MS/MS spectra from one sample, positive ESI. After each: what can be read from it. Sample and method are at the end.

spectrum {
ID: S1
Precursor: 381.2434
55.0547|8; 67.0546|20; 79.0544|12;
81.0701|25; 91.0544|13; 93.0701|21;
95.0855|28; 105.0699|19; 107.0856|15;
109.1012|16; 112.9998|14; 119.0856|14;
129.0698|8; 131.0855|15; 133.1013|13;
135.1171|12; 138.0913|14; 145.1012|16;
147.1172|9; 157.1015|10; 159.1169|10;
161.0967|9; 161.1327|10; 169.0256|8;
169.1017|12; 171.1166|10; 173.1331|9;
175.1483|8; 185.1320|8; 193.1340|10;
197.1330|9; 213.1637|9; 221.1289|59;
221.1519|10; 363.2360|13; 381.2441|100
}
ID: By mass alone: 171.1166 C13H15+, 169.1017 C13H13+, 161.1327 C12H17+, 159.1169 C12H15+, 157.1015 C12H13+, 147.1172 C11H15+, 145.1012 C11H13+, 138.0913 C8H12NO+, 135.1171 C10H15+, 133.1013 C10H13+, 131.0855 C10H11+, 129.0698 C10H9+, 119.0856 C9H11+, 109.1012 C8H13+, 107.0856 C8H11+, 105.0699 C8H9+, 95.0855 C7H11+, 93.0701 C7H9+, 91.0544 C7H7+, 81.0701 C6H9+, 79.0544 C6H7+, 67.0546 C5H7+, 55.0547 C4H7+. Often a marker: 91.0544 (benzyl or tropylium); isomers are possible. Retention 387 s.

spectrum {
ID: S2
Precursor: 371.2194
55.0547|7 <C4H7+>; 67.0546|9 <C5H7+>; 69.0702|4 <C5H9+>;
81.0700|18 <C6H9+>; 91.0544|5 <C7H7+>; 93.0699|11 <C7H9+>;
95.0857|17 <C7H11+>; 105.0700|8 <C8H9+>; 107.0856|13 <C8H11+>;
109.1010|14 <C8H13+>; 115.0754|5 <C6H11O2+>; 119.0855|11 <C9H11+>;
121.1011|12; 131.0854|7 <C10H11+>; 133.1013|12 <C10H13+>;
135.1169|15 <C10H15+>; 144.0809|5; 145.1010|7 <C11H13+>;
147.1168|14 <C11H15+>; 149.1326|12 <C11H17+>; 159.1170|8 <C12H15+>;
161.1327|14 <C12H17+>; 163.1482|5 <C12H19+>; 173.1326|5 <C13H17+>;
175.1487|7 <C13H19+>; 187.1483|7 <C14H19+>; 201.1640|6 <C15H21+>;
211.1478|6 <C16H19+>; 215.1795|6 <C16H23+>; 225.1631|4 <C17H21+>;
235.1696|7 <C15H23O2+>; 261.1849|7 <C17H25O2+>; 275.1992|7 <C16H28NaO2+>;
311.3133|12; 353.2463|6; 371.2186|100 <C21H32NaO4+ precursor>
}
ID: Likely formula C21H32O4 ([M+Na]+, ion C21H32NaO4+). Estimated probability 0.88. Retention 387 s.

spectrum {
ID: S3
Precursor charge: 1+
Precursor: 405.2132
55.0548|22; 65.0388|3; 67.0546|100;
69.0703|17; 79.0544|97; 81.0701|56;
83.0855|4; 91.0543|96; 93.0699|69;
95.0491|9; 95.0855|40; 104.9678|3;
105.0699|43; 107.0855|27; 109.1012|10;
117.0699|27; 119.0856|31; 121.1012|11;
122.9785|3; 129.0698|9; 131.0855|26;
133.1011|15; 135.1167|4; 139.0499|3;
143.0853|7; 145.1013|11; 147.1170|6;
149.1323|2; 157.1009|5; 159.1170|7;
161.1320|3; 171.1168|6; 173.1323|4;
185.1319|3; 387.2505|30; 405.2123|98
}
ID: By mass alone: 171.1168 C13H15+, 159.1170 C12H15+, 157.1009 C12H13+, 147.1170 C11H15+, 145.1013 C11H13+, 143.0853 C11H11+, 133.1011 C10H13+, 131.0855 C10H11+, 129.0698 C10H9+, 119.0856 C9H11+, 117.0699 C9H9+, 109.1012 C8H13+, 107.0855 C8H11+, 105.0699 C8H9+, 95.0855 C7H11+, 95.0491 C6H7O+, 93.0699 C7H9+, 91.0543 C7H7+, 81.0701 C6H9+, 79.0544 C6H7+, 69.0703 C5H9+, 67.0546 C5H7+, 55.0548 C4H7+. Often a marker: 91.0543 (benzyl or tropylium); isomers are possible. Candidate ion formulas, none certain: C19H33O9+ (95% of fragment height). Retention 388 s.

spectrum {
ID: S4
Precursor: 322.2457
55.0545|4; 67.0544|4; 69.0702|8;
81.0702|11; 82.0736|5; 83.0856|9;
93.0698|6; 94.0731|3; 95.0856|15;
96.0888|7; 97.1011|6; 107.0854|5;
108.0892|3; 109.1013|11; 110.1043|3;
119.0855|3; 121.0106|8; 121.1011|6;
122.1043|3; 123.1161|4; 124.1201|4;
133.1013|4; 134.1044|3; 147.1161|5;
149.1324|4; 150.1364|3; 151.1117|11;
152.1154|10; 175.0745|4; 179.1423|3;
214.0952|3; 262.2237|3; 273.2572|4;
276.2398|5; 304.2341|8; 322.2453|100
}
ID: Composition C20H33O3+; not identified further. The selected precursor is its M+1 isotope peak. Estimated probability 0.92. Retention 390 s.

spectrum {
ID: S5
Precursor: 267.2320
55.0547|29 <C4H7+>; 57.0704|17 <C4H9+>; 67.0546|24 <C5H7+>;
69.0702|65 <C5H9+>; 71.0859|9 <C5H11+>; 73.0650|9 <C4H9O+>;
81.0701|72 <C6H9+>; 83.0857|57 <C6H11+>; 93.0699|14 <C7H9+>;
95.0856|80 <C7H11+>; 97.0648|7 <C6H9O+>; 97.1013|61 <C7H13+>;
105.0698|13 <C8H9+>; 107.0855|25 <C8H11+>; 109.1012|72 <C8H13+>;
111.0804|9 <C7H11O+>; 111.1168|38 <C8H15+>; 119.0855|12 <C9H11+>;
121.1012|33; 123.1169|49 <C9H15+>; 125.0963|13 <C8H13O+>;
133.1012|21 <C10H13+>; 135.1168|25 <C10H15+>; 137.1325|49 <C10H17+>;
139.1118|14 <C9H15O+>; 147.1167|28; 149.1324|9 <C11H17+>;
153.1274|8 <C10H17O+>; 161.1326|34; 175.1481|13;
177.1638|8 <C13H21+>; 179.1425|8 <C12H19O+>; 191.1794|12 <C14H23+>;
193.1950|51 <C14H25+>; 217.1952|100 <C16H25+>; 235.2057|72 <C16H27O+>
}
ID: Tentatively the lipid FA 16:1;O methyl ester (C17H32O3, [M+H-H2O]+). Estimated probability 0.55. Retention 391 s.

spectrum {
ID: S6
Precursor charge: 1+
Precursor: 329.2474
55.0547|5 <C4H7+>; 67.0546|13 <C5H7+>; 69.0702|6 <C5H9+>;
71.0494|6 <C4H7O+>; 79.0544|8 <C6H7+>; 81.0701|15 <C6H9+>;
91.0543|14 <C7H7+>; 93.0700|13 <C7H9+>; 95.0856|15 <C7H11+>;
97.0648|5 <C6H9O+>; 105.0699|12 <C8H9+>; 107.0856|10 <C8H11+>;
109.1014|8 <C8H13+>; 117.0699|23 <C9H9+>; 119.0855|13 <C9H11+>;
121.1012|12; 129.0699|5 <C10H9+>; 131.0855|29 <C10H11+>;
133.1012|12 <C10H13+>; 135.1168|6 <C10H15+>; 143.0858|7 <C11H11+>;
145.1012|22 <C11H13+>; 147.1169|8 <C11H15+>; 149.1328|5 <C11H17+>;
157.1011|6 <C12H13+>; 159.1169|18 <C12H15+>; 161.1327|6 <C12H17+>;
171.1167|7 <C13H15+>; 173.1325|15 <C13H17+>; 185.1325|5 <C14H17+>;
187.1482|10 <C14H19+>; 201.1636|8 <C15H21+>; 213.1638|4 <C16H21+>;
215.1799|5 <C16H23+>; 311.2365|10 <C22H31O+>; 329.2475|100 <C22H33O2+ precursor>
}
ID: Probably FA 22:5;O, C22H34O3, as [M+H-H2O]+. Estimated probability 0.84. Retention 395 s.

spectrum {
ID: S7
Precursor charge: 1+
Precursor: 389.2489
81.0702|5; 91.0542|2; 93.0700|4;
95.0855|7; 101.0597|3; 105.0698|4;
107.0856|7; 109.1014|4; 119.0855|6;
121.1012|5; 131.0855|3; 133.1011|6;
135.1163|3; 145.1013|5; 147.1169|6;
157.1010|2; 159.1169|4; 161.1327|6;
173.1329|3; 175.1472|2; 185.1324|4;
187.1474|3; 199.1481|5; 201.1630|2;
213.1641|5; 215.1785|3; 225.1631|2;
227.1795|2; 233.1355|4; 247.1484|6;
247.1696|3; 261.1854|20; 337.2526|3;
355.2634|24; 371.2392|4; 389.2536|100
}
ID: Losses from the precursor: H2O to 371.2392. By mass alone: 173.1329 C13H17+, 161.1327 C12H17+, 159.1169 C12H15+, 157.1010 C12H13+, 147.1169 C11H15+, 145.1013 C11H13+, 133.1011 C10H13+, 131.0855 C10H11+, 119.0855 C9H11+, 109.1014 C8H13+, 107.0856 C8H11+, 105.0698 C8H9+, 101.0597 C5H9O2+, 95.0855 C7H11+, 93.0700 C7H9+, 91.0542 C7H7+, 81.0702 C6H9+. Retention 396 s.

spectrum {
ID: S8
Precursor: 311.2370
67.0545|11 <C5H7+>; 69.0702|12 <C5H9+>; 71.0495|23 <C4H7O+>;
81.0701|17 <C6H9+>; 91.0542|8 <C7H7+>; 93.0700|12 <C7H9+>;
95.0857|16 <C7H11+>; 97.0650|9 <C6H9O+>; 105.0701|8 <C8H9+>;
107.0855|9 <C8H11+>; 117.0700|9 <C9H9+>; 119.0856|10 <C9H11+>;
129.0699|15 <C10H9+>; 131.0857|14 <C10H11+>; 133.1010|9 <C10H13+>;
141.0698|10 <C11H9+>; 143.0856|14 <C11H11+>; 145.1012|11 <C11H13+>;
155.0853|9 <C12H11+>; 157.1013|15 <C12H13+>; 159.1168|12 <C12H15+>;
169.1014|13 <C13H13+>; 171.1170|17 <C13H15+>; 173.1327|9 <C13H17+>;
181.1013|11 <C14H13+>; 183.1171|13 <C14H15+>; 185.1324|16 <C14H17+>;
197.1324|10 <C15H17+>; 199.1476|14 <C15H19+>; 209.1326|12 <C16H17+>;
211.1483|14 <C16H19+>; 213.1638|9 <C16H21+>; 223.1481|12 <C17H19+>;
227.1796|10 <C17H23+>; 293.2263|22 <C22H29+>; 311.2369|100 <C22H31O+ precursor>
}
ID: Tentatively the lipid FA 22:6 (C22H32O2, [M+H-H2O]+). Estimated probability 0.50. Retention 403 s.

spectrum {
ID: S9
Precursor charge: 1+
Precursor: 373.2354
55.0548|2 <C4H7+>; 67.0547|5 <C5H7+>; 69.0703|3 <C5H9+>;
79.0544|4 <C6H7+>; 81.0701|7 <C6H9+>; 83.0857|3 <C6H11+>;
91.0545|4 <C7H7+>; 93.0700|4 <C7H9+>; 95.0855|5 <C7H11+>;
97.0649|2 <C6H9O+>; 105.0699|4 <C8H9+>; 107.0857|3 <C8H11+>;
109.1011|4 <C8H13+>; 117.0700|3 <C9H9+>; 119.0857|4 <C9H11+>;
121.1010|5; 129.0700|2 <C10H9+>; 131.0854|3 <C10H11+>;
133.1015|4 <C10H13+>; 135.1171|2 <C10H15+>; 143.0856|2 <C11H11+>;
145.1014|3 <C11H13+>; 147.1171|2 <C11H15+>; 149.0959|2 <C10H13O+>;
157.1013|2 <C12H13+>; 159.1168|3 <C12H15+>; 161.1329|2 <C12H17+>;
171.1170|3 <C13H15+>; 173.1330|2 <C13H17+>; 185.1323|2 <C14H17+>;
187.1478|2 <C14H19+>; 199.1481|3 <C15H19+>; 235.1303|2 <C12H20NaO3+>;
337.2536|2; 355.2638|10; 373.2347|100 <C21H34NaO4+ precursor>
}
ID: Best ion formula, uncertain: C21H34NaO4+. Estimated probability 0.84. Retention 403 s.

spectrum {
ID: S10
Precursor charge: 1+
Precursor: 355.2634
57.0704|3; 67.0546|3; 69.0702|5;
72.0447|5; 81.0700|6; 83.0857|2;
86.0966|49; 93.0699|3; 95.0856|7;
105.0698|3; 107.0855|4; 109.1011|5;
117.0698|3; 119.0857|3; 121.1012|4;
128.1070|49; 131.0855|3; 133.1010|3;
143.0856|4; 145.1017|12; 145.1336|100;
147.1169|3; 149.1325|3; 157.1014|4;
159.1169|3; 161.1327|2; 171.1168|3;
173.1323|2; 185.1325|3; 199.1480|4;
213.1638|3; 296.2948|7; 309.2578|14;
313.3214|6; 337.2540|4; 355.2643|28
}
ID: Losses from the precursor: CH2O2 to 309.2578. By mass alone: 145.1336 C7H17N2O+, 145.1017 C11H13+, 128.1070 C7H14NO+, 95.0856 C7H11+, 86.0966 C5H12N+, 81.0700 C6H9+, 72.0447 C3H6NO+. Often a marker: 86.0966 (leucine or isoleucine immonium); isomers are possible. Retention 404 s.

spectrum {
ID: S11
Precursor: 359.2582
67.0547|31 <C5H7+>; 69.0703|25 <C5H9+>; 79.0544|28 <C6H7+>;
81.0701|94 <C6H9+>; 83.0856|21 <C6H11+>; 91.0542|18 <C7H7+>;
93.0700|51 <C7H9+>; 95.0856|100 <C7H11+>; 97.1012|15 <C7H13+>;
105.0699|24 <C8H9+>; 107.0856|56 <C8H11+>; 109.1012|62 <C8H13+>;
117.0698|19 <C9H9+>; 119.0856|34 <C9H11+>; 121.1012|82;
123.1167|21 <C9H15+>; 129.0698|15 <C10H9+>; 131.0856|30 <C10H11+>;
133.1012|28 <C10H13+>; 135.1169|94 <C10H15+>; 145.1012|24 <C11H13+>;
147.1170|29 <C11H15+>; 149.1326|67 <C11H17+>; 159.1172|18 <C12H15+>;
161.1324|19 <C12H17+>; 163.1481|38 <C12H19+>; 171.1168|17 <C13H15+>;
175.1481|15 <C13H19+>; 177.1276|18 <C12H17O+>; 177.1638|19 <C13H21+>;
181.1225|14 <C11H17O2+>; 187.1481|27 <C14H19+>; 189.1636|17 <C14H21+>;
195.1379|31 <C12H19O2+>; 209.1535|15 <C13H21O2+>; 341.2844|31
}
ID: Composition C23H35O3+; not identified further. This scan alone may not settle the call. Estimated probability 0.95. Retention 409 s.

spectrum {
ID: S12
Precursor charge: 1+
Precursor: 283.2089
55.0547|6 <C4H7+>; 57.0704|6 <C4H9+>; 62.9903|7 <CH3OS+>;
67.0546|11 <C5H7+>; 69.0702|13 <C5H9+>; 71.0859|3;
77.0059|2; 79.0544|3; 81.0701|34 <C6H9+>;
83.0857|12 <C6H11+>; 87.0264|6 <C4H7S+>; 93.0699|6 <C7H9+>;
95.0856|13 <C7H11+>; 97.1012|14 <C7H13+>; 105.0369|5 <C4H9OS+>;
107.0856|7 <C8H11+>; 109.1012|16 <C8H13+>; 111.1169|4;
121.1013|8; 123.1169|100 <C9H15+>; 133.1011|2;
135.1168|18 <C10H15+>; 143.0890|6 <C8H15S+>; 149.1327|6 <C11H17+>;
157.0684|3; 161.0995|30 <C8H17OS+>; 233.2266|10 <C17H29+>;
283.2090|56 <C17H31OS+ precursor>
}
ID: Best ion formula, uncertain: C17H31OS+. Estimated probability 0.61. Retention 410 s.

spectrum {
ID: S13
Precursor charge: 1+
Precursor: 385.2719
55.0547|2 <C4H7+>; 69.0703|4 <C5H9+>; 81.0701|4 <C6H9+>;
83.0857|3 <C6H11+>; 93.0700|2 <C7H9+>; 95.0855|6 <C7H11+>;
97.1011|3 <C7H13+>; 104.1069|4; 105.0694|3 <C8H9+>;
107.0855|5 <C8H11+>; 109.1012|4 <C8H13+>; 119.0857|2 <C9H11+>;
121.1013|3; 131.0855|4 <C10H11+>; 133.1013|3 <C10H13+>;
135.1169|3 <C10H15+>; 145.1010|6 <C11H13+>; 147.1174|3 <C11H15+>;
157.1010|3 <C12H13+>; 159.1170|3 <C12H15+>; 161.1331|2 <C12H17+>;
169.1011|3 <C13H13+>; 171.1168|2 <C13H15+>; 187.1490|2 <C14H19+>;
195.1171|2 <C15H15+>; 197.1319|7 <C15H17+>; 211.1485|3 <C16H19+>;
243.1373|6; 305.2247|2; 323.1999|3;
339.2147|2; 349.2873|7; 367.2095|11;
367.2982|6; 367.3363|3; 385.2715|100 <C23H38NaO3+ precursor>
}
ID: Best ion formula, uncertain: C23H38NaO3+. Another ion of the same compound would help confirm this. Estimated probability 0.68. Retention 414 s.

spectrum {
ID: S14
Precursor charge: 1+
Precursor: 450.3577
67.0547|5 <C5H7+>; 81.0700|8 <C6H9+>; 91.8634|4;
94.1005|4; 95.0858|6 <C7H11+>; 99.8675|4;
107.0853|5 <C8H11+>; 109.1012|5 <C8H13+>; 119.0854|7 <C9H11+>;
133.1013|5 <C10H13+>; 145.1011|6 <C11H13+>; 147.1171|5 <C11H15+>;
159.1168|9 <C12H15+>; 161.1322|6 <C12H17+>; 173.1331|7 <C13H17+>;
199.1470|5; 201.1631|5 <C15H21+>; 213.1643|4 <C16H21+>;
215.1791|4 <C16H23+>; 230.0418|4; 271.2055|14;
325.3788|4; 332.2697|4; 379.2999|11 <C27H39O+>;
382.3750|5; 397.3099|100 <C27H41O2+>; 415.3210|17 <C27H43O3+>;
450.3574|7 <C27H48NO4+ precursor>
}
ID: Likely formula C27H44O4 ([M+NH4]+, ion C27H48NO4+). Class: Steroids and steroid derivatives. Estimated probability 0.82. Retention 415 s.
Structure candidates for C27H44O4 [M+NH4]+, most likely first: 3beta,7alpha-Dihydroxy-5-cholestenoate, CC(CCCC(C)C1CCC2C3C(O)C=C4CC(O)CCC4(C)C3CCC12C)C(=O)O (17%); CC(CCCC(C)C1CCC2C3=CCC4CC(O)CCC4(C)C3CC(O)C21C)C(=O)O (in silico) (3%); none of these (80%)

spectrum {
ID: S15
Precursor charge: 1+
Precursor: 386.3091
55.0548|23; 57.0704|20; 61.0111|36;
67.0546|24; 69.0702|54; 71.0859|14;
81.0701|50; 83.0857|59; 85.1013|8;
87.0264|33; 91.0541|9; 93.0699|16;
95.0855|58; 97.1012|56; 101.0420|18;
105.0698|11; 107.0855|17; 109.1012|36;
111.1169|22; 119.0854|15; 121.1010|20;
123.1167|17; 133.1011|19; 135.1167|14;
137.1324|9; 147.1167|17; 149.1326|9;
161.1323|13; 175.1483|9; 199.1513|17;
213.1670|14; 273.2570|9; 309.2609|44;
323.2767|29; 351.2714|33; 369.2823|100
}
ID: Losses from the precursor: NH3 to 369.2823, H2O + NH3 to 351.2714. Candidate ion formulas, none certain: C22H44NO2S+ (100% of fragment height). If right, neutral C22H43NO2S, [M+H]+. If C22H44NO2S+: fragments: 369.2823 C22H41O2S+, 351.2714 C22H39OS+, 323.2767 C21H39S+, 309.2609 C20H37S+, 273.2570 C20H33+, 213.1670 C13H25S+, 199.1513 C12H23S+, 175.1483 C13H19+, 161.1323 C12H17+, 149.1326 C11H17+, 147.1167 C11H15+, 137.1324 C10H17+, 135.1167 C10H15+, 133.1011 C10H13+, 123.1167 C9H15+, 119.0854 C9H11+, 111.1169 C8H15+, 109.1012 C8H13+, 107.0855 C8H11+, 105.0698 C8H9+, 101.0420 C5H9S+, 97.1012 C7H13+, 95.0855 C7H11+, 93.0699 C7H9+, 91.0541 C7H7+, 87.0264 C4H7S+, 85.1013 C6H13+, 83.0857 C6H11+, 81.0701 C6H9+, 71.0859 C5H11+, 69.0702 C5H9+, 67.0546 C5H7+, 61.0111 C2H5S+, 57.0704 C4H9+, 55.0548 C4H7+. Retention 417 s.

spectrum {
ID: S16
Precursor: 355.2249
67.0548|9 <C5H7+>; 79.0545|8 <C6H7+>; 81.0700|21 <C6H9+>;
91.0541|9 <C7H7+>; 93.0699|13 <C7H9+>; 95.0856|21 <C7H11+>;
100.0758|11; 105.0699|15 <C8H9+>; 107.0854|20 <C8H11+>;
109.1013|13 <C8H13+>; 117.0701|11 <C9H9+>; 119.0853|17 <C9H11+>;
121.1012|11; 131.0855|14 <C10H11+>; 133.1011|17 <C10H13+>;
135.1169|12 <C10H15+>; 143.0856|8 <C11H11+>; 145.1012|27 <C11H13+>;
147.1168|17 <C11H15+>; 149.1325|9 <C11H17+>; 157.1019|10 <C12H13+>;
159.1171|21 <C12H15+>; 161.1326|12 <C12H17+>; 171.1160|12 <C13H15+>;
173.1326|11 <C13H17+>; 185.1330|12 <C14H17+>; 187.1479|6 <C14H19+>;
199.1484|16 <C15H19+>; 201.1637|8 <C15H21+>; 213.1636|19 <C16H21+>;
215.1796|7 <C16H23+>; 227.1797|9 <C17H23+>; 241.1948|7 <C18H25+>;
309.2586|15; 337.2522|12; 355.2240|100 <C21H32NaO3+ precursor>
}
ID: Likely formula C21H32O3 ([M+Na]+, ion C21H32NaO3+). Estimated probability 0.76. Retention 420 s.
Structure candidates for C21H32O3 [M+Na]+, most likely first: 17alpha-hydroxypregnenolone, CC(=O)C1(O)CCC2C3CC=C4CC(O)CCC4(C)C3CCC21C (9%); Dihydrotestosterone acetate, CC(=O)OC1CCC2C3CCC4CC(=O)CCC4(C)C3CCC12C (5%); none of these (86%)

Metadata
Source given for the study: environmental samples
Instrument: Q Exactive
Preparation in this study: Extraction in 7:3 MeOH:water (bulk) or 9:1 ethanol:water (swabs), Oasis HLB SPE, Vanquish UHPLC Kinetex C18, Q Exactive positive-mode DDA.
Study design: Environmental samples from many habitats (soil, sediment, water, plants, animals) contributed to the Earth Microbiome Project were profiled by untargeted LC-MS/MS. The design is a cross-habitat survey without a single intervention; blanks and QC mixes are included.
Sample: method: C18 reversed-phase, positive mode, Q Exactive DDA
Project: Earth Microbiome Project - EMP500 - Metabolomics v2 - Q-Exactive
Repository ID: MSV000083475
